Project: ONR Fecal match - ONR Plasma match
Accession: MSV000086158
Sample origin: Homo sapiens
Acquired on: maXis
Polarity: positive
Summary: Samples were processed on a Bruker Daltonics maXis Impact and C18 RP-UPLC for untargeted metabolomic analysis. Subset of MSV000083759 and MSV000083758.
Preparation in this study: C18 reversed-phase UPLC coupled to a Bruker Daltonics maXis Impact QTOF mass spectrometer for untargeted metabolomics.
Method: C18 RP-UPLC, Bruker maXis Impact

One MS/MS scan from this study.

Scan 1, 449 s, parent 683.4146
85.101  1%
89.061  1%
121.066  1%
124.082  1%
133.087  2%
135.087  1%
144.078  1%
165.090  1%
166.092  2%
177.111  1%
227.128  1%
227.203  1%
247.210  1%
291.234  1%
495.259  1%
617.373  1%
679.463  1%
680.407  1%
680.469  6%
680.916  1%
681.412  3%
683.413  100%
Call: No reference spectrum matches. No confident formula. By mass alone: 121.066 C8H9O+, 89.061 C4H9O2+, 85.101 C6H13+.
